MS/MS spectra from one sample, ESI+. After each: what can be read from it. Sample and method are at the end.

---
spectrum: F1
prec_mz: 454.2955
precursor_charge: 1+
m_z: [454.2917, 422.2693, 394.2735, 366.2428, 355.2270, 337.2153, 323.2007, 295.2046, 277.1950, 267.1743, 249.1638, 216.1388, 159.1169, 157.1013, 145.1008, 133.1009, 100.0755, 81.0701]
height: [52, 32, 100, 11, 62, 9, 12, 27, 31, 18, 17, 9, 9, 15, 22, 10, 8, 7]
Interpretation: Neutral losses: CH4O to 422.2693, C2H4O2 to 394.2735. Formula candidates: C28H40NO4+, score 0.84. Top candidate: [M+H]+ of C28H39NO4. If C28H40NO4+: peaks explained: 422.2693 C27H36NO3+, 394.2735 C26H36NO2+, 366.2428 C24H32NO2+, 355.2270 C23H31O3+, 337.2153 C23H29O2+, 323.2007 C22H27O2+, 295.2046 C21H27O+, 277.1950 C21H25+, 267.1743 C19H23O+, 249.1638 C19H21+, 216.1388 C14H18NO+, 159.1169 C12H15+, 157.1013 C12H13+, 145.1008 C11H13+, 133.1009 C10H13+, 100.0755 C5H10NO+, 81.0701 C6H9+. Retention time: 5.0 min.

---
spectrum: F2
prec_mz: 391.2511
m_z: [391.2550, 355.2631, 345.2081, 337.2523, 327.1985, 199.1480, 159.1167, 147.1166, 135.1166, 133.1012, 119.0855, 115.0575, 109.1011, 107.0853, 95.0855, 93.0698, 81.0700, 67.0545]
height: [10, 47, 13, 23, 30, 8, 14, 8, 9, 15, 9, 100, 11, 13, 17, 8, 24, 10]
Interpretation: Best ion formula, uncertain: C20H39O5S+. This ion alone may not settle the call. (p = 0.76). Retention time: 5.4 min.
Peak assignments: m/z 67.0545 C5H7+; m/z 81.0700 C6H9+; m/z 93.0698 C7H9+; m/z 95.0855 C7H11+; m/z 107.0853 C8H11+; m/z 109.1011 C8H13+; m/z 115.0575 C6H11S+; m/z 119.0855 C9H11+; m/z 133.1012 C10H13+; m/z 135.1166 C10H15+; m/z 147.1166 C11H15+; m/z 159.1167 C12H15+; m/z 199.1480 C15H19+ (C5H20O5S lost); m/z 327.1985 C18H31O3S+ (C2H8O2 lost); m/z 345.2081 C18H33O4S+ (C2H6O lost); m/z 391.2550 C20H39O5S+ precursor

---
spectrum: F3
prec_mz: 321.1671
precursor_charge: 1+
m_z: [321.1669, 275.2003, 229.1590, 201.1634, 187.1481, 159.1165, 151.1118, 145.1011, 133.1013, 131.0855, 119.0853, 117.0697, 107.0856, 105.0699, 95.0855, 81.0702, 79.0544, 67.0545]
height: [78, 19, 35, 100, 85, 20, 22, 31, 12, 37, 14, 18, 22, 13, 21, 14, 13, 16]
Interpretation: C16H26NaO5+; most likely C16H26O5 as [M+Na]+. No structure assigned. (p = 0.71). Retention time: 5.6 min.
Peak assignments: m/z 67.0545 C5H7+; m/z 79.0544 C6H7+; m/z 81.0702 C6H9+; m/z 95.0855 C7H11+; m/z 105.0699 C8H9+; m/z 107.0856 C8H11+; m/z 117.0697 C9H9+; m/z 119.0853 C9H11+; m/z 131.0855 C10H11+ (C6H15NaO5 lost); m/z 133.1013 C10H13+ (C6H13NaO5 lost); m/z 145.1011 C11H13+ (C5H13NaO5 lost); m/z 151.1118 C10H15O+ (C6H11NaO4 lost); m/z 159.1165 C12H15+ (C4H11NaO5 lost); m/z 187.1481 C14H19+ (C2H7NaO5 lost); m/z 201.1634 C15H21+ (CH5NaO5 lost); m/z 229.1590 C16H21O+ (H5NaO4 lost); m/z 321.1669 C16H26NaO5+ precursor

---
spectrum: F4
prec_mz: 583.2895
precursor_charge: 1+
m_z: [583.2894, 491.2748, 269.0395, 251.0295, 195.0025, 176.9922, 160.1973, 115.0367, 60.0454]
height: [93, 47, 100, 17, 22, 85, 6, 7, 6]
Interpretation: Best ion formula, uncertain: C33H43O9+. This scan alone may not settle the call. Retention time: 5.9 min.

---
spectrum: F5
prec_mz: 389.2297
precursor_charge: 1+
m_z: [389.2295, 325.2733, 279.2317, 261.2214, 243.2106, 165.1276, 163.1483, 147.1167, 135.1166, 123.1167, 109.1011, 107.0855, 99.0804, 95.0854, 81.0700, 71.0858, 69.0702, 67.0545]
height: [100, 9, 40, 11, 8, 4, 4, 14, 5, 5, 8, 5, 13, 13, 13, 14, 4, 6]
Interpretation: Best ion formula, uncertain: C21H34NaO5+. (p = 0.53). Retention time: 6.2 min.
Peak assignments: m/z 67.0545 C5H7+; m/z 69.0702 C5H9+; m/z 71.0858 C5H11+; m/z 81.0700 C6H9+; m/z 95.0854 C7H11+; m/z 99.0804 C6H11O+; m/z 107.0855 C8H11+; m/z 109.1011 C8H13+; m/z 123.1167 C9H15+; m/z 135.1166 C10H15+; m/z 147.1167 C11H15+; m/z 163.1483 C12H19+; m/z 165.1276 C11H17O+; m/z 243.2106 C18H27+ (C3H7NaO5 lost); m/z 261.2214 C18H29O+ (C3H5NaO4 lost); m/z 279.2317 C18H31O2+ (C3H3NaO3 lost); m/z 389.2295 C21H34NaO5+ precursor

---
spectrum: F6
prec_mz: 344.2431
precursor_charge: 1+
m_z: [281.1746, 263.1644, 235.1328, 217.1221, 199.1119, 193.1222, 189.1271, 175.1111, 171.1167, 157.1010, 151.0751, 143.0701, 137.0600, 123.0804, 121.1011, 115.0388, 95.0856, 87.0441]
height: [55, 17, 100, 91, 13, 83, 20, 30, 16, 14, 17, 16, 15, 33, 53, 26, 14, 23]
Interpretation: Small ions: 143.0701 C7H11O3+, 137.0600 C8H9O2+, 123.0804 C8H11O+, 115.0388 C5H7O3+, 95.0856 C7H11+, 87.0441 C4H7O2+. Formula candidates: C18H34NO5+, score 0.33. Retention time: 6.2 min.

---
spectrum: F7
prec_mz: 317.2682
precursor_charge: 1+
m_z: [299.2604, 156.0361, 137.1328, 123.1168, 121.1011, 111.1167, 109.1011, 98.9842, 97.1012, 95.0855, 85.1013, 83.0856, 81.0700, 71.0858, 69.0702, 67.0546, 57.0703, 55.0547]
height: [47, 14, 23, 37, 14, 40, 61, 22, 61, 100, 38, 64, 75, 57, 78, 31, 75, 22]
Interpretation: Tentatively the lipid MG 15:0 (C18H36O4, [M+H]+). (p = 0.51). Retention time: 6.3 min.
Peak assignments: m/z 55.0547 C4H7+; m/z 57.0703 C4H9+; m/z 67.0546 C5H7+; m/z 69.0702 C5H9+; m/z 71.0858 C5H11+; m/z 81.0700 C6H9+; m/z 83.0856 C6H11+; m/z 85.1013 C6H13+; m/z 95.0855 C7H11+; m/z 97.1012 C7H13+; m/z 109.1011 C8H13+; m/z 111.1167 C8H15+; m/z 123.1168 C9H15+ (C9H22O4 lost); m/z 137.1328 C10H17+ (C8H20O4 lost)

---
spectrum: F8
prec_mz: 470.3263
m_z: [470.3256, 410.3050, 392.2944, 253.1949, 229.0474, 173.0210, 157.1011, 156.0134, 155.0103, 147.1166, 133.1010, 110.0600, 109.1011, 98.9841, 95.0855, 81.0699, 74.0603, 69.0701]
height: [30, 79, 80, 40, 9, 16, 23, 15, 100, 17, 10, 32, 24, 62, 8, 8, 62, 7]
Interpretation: Best ion formula, uncertain: C29H44NO4+. (p = 0.65). Retention time: 6.5 min.
Chance of each structure: CC1CCC2(OC3CC4C5CC=C6CC(OC=O)CCC6(C)C5CCC4(C)C3C2C)N(C=O)C1 as [M+H]+ (0.15); CC(=O)OC1CC2C3CC=C4CC(O)CCC4(C)C3CCC2(C)C1C(C)C(=O)CCC(C)C=NO as [M+H-H2O]+ (0.10); other (0.75)
Peak assignments: m/z 69.0701 C5H9+; m/z 74.0603 C3H8NO+; m/z 81.0699 C6H9+; m/z 95.0855 C7H11+; m/z 109.1011 C8H13+; m/z 110.0600 C6H8NO+; m/z 133.1010 C10H13+; m/z 147.1166 C11H15+; m/z 157.1011 C12H13+; m/z 253.1949 C19H25+; m/z 392.2944 C27H38NO+ (C2H6O3 lost); m/z 410.3050 C27H40NO2+ (C2H4O2 lost); m/z 470.3256 C29H44NO4+ precursor

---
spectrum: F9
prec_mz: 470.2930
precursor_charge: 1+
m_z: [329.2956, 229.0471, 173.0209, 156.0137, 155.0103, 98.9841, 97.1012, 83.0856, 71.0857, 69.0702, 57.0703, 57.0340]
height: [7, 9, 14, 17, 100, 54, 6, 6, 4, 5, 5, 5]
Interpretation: Best ion formula, uncertain: C25H44NO5S+. This ion alone may not settle the call. Much of the strong signal is not assigned to this ion. Retention time: 6.5 min.

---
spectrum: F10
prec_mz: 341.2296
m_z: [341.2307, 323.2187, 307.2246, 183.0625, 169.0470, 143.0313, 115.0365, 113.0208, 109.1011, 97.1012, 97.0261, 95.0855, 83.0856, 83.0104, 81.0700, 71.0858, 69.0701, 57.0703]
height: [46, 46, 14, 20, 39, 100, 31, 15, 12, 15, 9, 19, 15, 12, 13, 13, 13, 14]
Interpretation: Neutral losses: H2O to 323.2187. Formula candidates: C17H34NaO5+, score 0.56. Top candidate: [M+Na]+ of C17H34O5. If C17H34NaO5+: fragments: 323.2187 C17H32NaO4+, 183.0625 C7H12NaO4+, 169.0470 C6H10NaO4+, 143.0313 C4H8NaO4+, 115.0365 C3H8NaO3+, 113.0208 C3H6NaO3+, 109.1011 C8H13+, 97.1012 C7H13+, 97.0261 C3H6NaO2+, 95.0855 C7H11+, 83.0856 C6H11+, 83.0104 C2H4NaO2+, 81.0700 C6H9+, 71.0858 C5H11+, 69.0701 C5H9+, 57.0703 C4H9+. Retention time: 6.6 min.

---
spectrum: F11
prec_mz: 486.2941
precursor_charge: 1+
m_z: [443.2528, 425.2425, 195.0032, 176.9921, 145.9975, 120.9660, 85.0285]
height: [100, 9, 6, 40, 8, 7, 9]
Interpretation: Likely the lipid LPE O-18:2 (C23H46NO6P, [M+Na]+). (p = 0.90). Retention time: 6.7 min.
Peak assignments: m/z 85.0285 C4H5O2+; m/z 145.9975 C2H6NNaO3P+; m/z 176.9921 C3H7NaO5P+; m/z 195.0032 C3H9NaO6P+; m/z 425.2425 C21H39NaO5P+ (C2H7NO lost); m/z 443.2528 C21H41NaO6P+ (C2H5N lost)

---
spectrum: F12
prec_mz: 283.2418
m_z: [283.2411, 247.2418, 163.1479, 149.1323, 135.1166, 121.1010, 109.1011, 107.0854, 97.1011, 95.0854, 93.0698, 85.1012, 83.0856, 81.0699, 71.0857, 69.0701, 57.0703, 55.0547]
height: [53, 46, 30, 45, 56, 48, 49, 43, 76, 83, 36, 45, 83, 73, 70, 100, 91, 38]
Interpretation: Best ion formula, uncertain: C21H31+. (p = 0.82). Retention time: 7.0 min.
Peak assignments: m/z 55.0547 C4H7+; m/z 57.0703 C4H9+; m/z 69.0701 C5H9+; m/z 71.0857 C5H11+; m/z 81.0699 C6H9+; m/z 83.0856 C6H11+; m/z 85.1012 C6H13+ (C15H18 lost); m/z 93.0698 C7H9+ (C14H22 lost); m/z 95.0854 C7H11+ (C14H20 lost); m/z 97.1011 C7H13+ (C14H18 lost); m/z 107.0854 C8H11+ (C13H20 lost); m/z 109.1011 C8H13+ (C13H18 lost); m/z 135.1166 C10H15+ (C11H16 lost); m/z 149.1323 C11H17+ (C10H14 lost); m/z 163.1479 C12H19+ (C9H12 lost); m/z 283.2411 C21H31+ precursor

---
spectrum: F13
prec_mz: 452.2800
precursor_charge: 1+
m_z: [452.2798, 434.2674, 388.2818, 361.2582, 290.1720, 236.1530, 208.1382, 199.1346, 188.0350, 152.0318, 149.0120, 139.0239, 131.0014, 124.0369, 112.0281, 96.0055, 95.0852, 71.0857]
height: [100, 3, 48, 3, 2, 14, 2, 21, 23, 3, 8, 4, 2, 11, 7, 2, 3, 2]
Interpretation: C23H43NNaO4S+; most likely C23H43NO4S as [M+Na]+. No structure assigned. (p = 0.87). Retention time: 7.0 min.
Peak assignments: m/z 71.0857 C5H11+; m/z 95.0852 C7H11+; m/z 96.0055 C2H3NNaO2+; m/z 124.0369 C4H7NNaO2+; m/z 152.0318 C5H7NNaO3+; m/z 199.1346 C14H17N+•; m/z 290.1720 C15H25NNaO3+ (C8H18OS lost); m/z 388.2818 C22H39NNaO3+ (CH4OS lost); m/z 452.2798 C23H43NNaO4S+ precursor

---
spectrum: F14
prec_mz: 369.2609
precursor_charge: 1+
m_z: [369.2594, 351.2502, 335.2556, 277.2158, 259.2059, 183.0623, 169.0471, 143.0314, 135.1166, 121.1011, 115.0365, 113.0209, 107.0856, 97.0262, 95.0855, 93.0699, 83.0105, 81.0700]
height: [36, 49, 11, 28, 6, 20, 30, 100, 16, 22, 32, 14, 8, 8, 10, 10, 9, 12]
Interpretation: Neutral losses: H2O to 351.2502. Small ions: 135.1166 C10H15+, 107.0856 C8H11+, 95.0855 C7H11+, 93.0699 C7H9+, 81.0700 C6H9+. Formula candidates: C19H38NaO5+, score 0.49. Retention time: 7.4 min.

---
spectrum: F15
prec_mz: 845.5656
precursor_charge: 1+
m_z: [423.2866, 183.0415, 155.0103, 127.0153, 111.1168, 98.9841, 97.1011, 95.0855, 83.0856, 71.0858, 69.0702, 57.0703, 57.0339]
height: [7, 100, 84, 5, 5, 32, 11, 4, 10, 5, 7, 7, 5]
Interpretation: Tentatively the lipid LPA O-18:1 (C21H43O6P, [2M+H]+). This ion alone may not settle the call. (p = 0.66). Retention time: 7.4 min.
Peak assignments: m/z 57.0339 C3H5O+; m/z 57.0703 C4H9+; m/z 69.0702 C5H9+; m/z 71.0858 C5H11+; m/z 83.0856 C6H11+; m/z 95.0855 C7H11+; m/z 97.1011 C7H13+; m/z 98.9841 H4O4P+; m/z 111.1168 C8H15+; m/z 127.0153 C2H8O4P+; m/z 155.0103 C3H8O5P+; m/z 183.0415 C5H12O5P+; m/z 423.2866 C21H44O6P+

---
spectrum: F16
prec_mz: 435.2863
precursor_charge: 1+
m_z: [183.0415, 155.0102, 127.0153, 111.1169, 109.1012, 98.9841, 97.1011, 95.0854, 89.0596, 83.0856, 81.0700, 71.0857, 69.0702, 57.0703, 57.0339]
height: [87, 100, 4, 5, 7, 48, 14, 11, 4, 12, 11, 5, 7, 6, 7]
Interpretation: C22H44O6P+; most likely C22H43O6P as [M+H]+. No structure assigned. This scan alone may not settle the call. (p = 0.91). Retention time: 7.5 min.
Chance of each structure for C22H43O6P [M+H]+: CCCCCCCCC=CCCCCCCC=COCC(O)COP(=O)(O)OC (in silico) (0.13); other (0.87)
Peak assignments: m/z 57.0339 C3H5O+; m/z 57.0703 C4H9+; m/z 69.0702 C5H9+; m/z 71.0857 C5H11+; m/z 81.0700 C6H9+; m/z 83.0856 C6H11+; m/z 95.0854 C7H11+; m/z 97.1011 C7H13+; m/z 98.9841 H4O4P+; m/z 109.1012 C8H13+; m/z 111.1169 C8H15+; m/z 127.0153 C2H8O4P+; m/z 155.0102 C3H8O5P+; m/z 183.0415 C5H12O5P+

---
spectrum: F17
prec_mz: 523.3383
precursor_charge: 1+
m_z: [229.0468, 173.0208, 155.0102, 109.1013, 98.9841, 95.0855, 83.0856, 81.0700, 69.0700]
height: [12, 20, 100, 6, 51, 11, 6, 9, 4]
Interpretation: Best ion formula, uncertain: C26H52O8P+. (p = 0.74). Retention time: 7.5 min.
Peak assignments: m/z 69.0700 C5H9+; m/z 81.0700 C6H9+; m/z 83.0856 C6H11+; m/z 95.0855 C7H11+; m/z 98.9841 H4O4P+; m/z 109.1013 C8H13+; m/z 155.0102 C3H8O5P+; m/z 173.0208 C3H10O6P+; m/z 229.0468 C6H14O7P+

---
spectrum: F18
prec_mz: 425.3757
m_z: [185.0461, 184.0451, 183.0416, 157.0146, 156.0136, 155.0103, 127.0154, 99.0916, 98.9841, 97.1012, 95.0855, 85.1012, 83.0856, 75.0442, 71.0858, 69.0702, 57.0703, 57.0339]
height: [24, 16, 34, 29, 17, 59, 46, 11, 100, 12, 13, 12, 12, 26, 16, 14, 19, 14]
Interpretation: Small ions: 99.0916 C5H11N2+, 97.1012 C7H13+, 95.0855 C7H11+, 85.1012 C6H13+, 83.0856 C6H11+, 75.0442 C3H7O2+, 71.0858 C5H11+, 69.0702 C5H9+, 57.0703 C4H9+, 57.0339 C3H5O+. Retention time: 7.5 min.

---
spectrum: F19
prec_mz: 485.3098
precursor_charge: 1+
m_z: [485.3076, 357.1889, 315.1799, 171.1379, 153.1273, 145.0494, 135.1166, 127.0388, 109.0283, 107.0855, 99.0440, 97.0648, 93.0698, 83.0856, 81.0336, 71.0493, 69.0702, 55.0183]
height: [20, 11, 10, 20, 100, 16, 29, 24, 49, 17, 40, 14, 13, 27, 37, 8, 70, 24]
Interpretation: Best ion formula, uncertain: C26H45O8+. (p = 0.52). Retention time: 7.5 min.
Peak assignments: m/z 55.0183 C3H3O+; m/z 69.0702 C5H9+; m/z 71.0493 C4H7O+; m/z 81.0336 C5H5O+; m/z 83.0856 C6H11+; m/z 93.0698 C7H9+; m/z 97.0648 C6H9O+; m/z 99.0440 C5H7O2+; m/z 107.0855 C8H11+; m/z 109.0283 C6H5O2+; m/z 127.0388 C6H7O3+; m/z 135.1166 C10H15+; m/z 145.0494 C6H9O4+; m/z 153.1273 C10H17O+; m/z 171.1379 C10H19O2+; m/z 315.1799 C16H27O6+ (C10H18O2 lost); m/z 485.3076 C26H45O8+ precursor

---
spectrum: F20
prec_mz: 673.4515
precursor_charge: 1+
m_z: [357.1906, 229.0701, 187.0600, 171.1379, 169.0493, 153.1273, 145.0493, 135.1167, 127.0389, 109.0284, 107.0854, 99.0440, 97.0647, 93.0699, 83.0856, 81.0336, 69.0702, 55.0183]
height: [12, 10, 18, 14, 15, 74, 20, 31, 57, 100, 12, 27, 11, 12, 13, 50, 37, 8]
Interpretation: Best ion formula, uncertain: C36H65O11+. (p = 0.80). Retention time: 7.5 min.
Peak assignments: m/z 55.0183 C3H3O+; m/z 69.0702 C5H9+; m/z 81.0336 C5H5O+; m/z 83.0856 C6H11+; m/z 93.0699 C7H9+; m/z 97.0647 C6H9O+; m/z 99.0440 C5H7O2+; m/z 107.0854 C8H11+; m/z 109.0284 C6H5O2+; m/z 127.0389 C6H7O3+; m/z 135.1167 C10H15+; m/z 145.0493 C6H9O4+; m/z 153.1273 C10H17O+; m/z 169.0493 C8H9O4+; m/z 171.1379 C10H19O2+; m/z 187.0600 C8H11O5+; m/z 229.0701 C10H13O6+; m/z 357.1906 C18H29O7+

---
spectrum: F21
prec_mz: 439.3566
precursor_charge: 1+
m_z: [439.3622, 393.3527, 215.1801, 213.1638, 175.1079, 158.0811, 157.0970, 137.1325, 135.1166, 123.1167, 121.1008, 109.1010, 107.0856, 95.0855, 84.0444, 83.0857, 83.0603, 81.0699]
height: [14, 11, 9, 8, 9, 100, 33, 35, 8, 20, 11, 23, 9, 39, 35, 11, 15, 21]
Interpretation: Ion formula C30H47O2+; adduct and structure open. Retention time: 7.7 min.

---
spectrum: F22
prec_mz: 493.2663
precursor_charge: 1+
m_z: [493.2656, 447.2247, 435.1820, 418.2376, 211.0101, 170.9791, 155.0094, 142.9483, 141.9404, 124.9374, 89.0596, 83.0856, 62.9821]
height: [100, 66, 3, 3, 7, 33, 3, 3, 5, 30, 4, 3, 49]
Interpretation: Neutral losses: C2H6O to 447.2247. Small ions: 89.0596 C4H9O2+, 83.0856 C6H11+. Retention time: 7.7 min.

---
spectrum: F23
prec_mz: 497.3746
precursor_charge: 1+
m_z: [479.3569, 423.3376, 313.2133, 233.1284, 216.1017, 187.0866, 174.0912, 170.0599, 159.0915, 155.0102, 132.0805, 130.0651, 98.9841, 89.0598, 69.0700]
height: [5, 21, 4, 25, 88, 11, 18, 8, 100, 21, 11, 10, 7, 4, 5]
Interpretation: Tentatively CCCCCCCCC=CCCCCCCCC(=O)NC(Cc1c[nH]c2ccccc12)C(=O)OCC or a related isomer (C31H48N2O3, [M+H]+). Likely class: Carboxylic acids and derivatives. (p = 0.53). Retention time: 7.7 min.
Chance of each structure for C31H48N2O3 [M+H]+: CCCCCCCCC=CCCCCCCCC(=O)NC(Cc1c[nH]c2ccccc12)C(=O)OCC (0.42); other (0.58)
Peak assignments: m/z 69.0700 C5H9+; m/z 130.0651 C9H8N+; m/z 132.0805 C9H10N+; m/z 159.0915 C10H11N2+; m/z 170.0599 C11H8NO+; m/z 174.0912 C11H12NO+; m/z 187.0866 C11H11N2O+; m/z 216.1017 C13H14NO2+; m/z 233.1284 C13H17N2O2+; m/z 423.3376 C28H43N2O+ (C3H6O2 lost)

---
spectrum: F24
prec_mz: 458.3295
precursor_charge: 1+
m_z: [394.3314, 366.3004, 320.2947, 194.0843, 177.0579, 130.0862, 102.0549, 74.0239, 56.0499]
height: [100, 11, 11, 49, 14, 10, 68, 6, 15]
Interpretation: Best ion formula, uncertain: C25H48NO4S+. Likely class: Carboxylic acids and derivatives. (p = 0.60). Retention time: 7.8 min.
Peak assignments: m/z 56.0499 C3H6N+; m/z 74.0239 C2H4NO2+; m/z 102.0549 C4H8NO2+; m/z 130.0862 C6H12NO2+; m/z 177.0579 C7H13O3S+; m/z 194.0843 C7H16NO3S+; m/z 320.2947 C21H38NO+ (C4H10O3S lost); m/z 366.3004 C22H40NO3+ (C3H8OS lost); m/z 394.3314 C24H44NO3+ (CH4OS lost)

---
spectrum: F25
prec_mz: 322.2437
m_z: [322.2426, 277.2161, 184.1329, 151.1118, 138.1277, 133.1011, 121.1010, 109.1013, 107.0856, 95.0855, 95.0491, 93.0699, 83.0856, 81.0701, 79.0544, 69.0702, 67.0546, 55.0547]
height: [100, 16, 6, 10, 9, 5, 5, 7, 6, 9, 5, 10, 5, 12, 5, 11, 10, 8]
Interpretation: Small ions: 109.1013 C8H13+, 107.0856 C8H11+, 95.0855 C7H11+, 95.0491 C6H7O+, 93.0699 C7H9+, 83.0856 C6H11+, 81.0701 C6H9+, 79.0544 C6H7+, 69.0702 C5H9+, 67.0546 C5H7+. Retention time: 7.9 min.

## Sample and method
Source given for the study: environmental samples
Instrument: Q Exactive
Sample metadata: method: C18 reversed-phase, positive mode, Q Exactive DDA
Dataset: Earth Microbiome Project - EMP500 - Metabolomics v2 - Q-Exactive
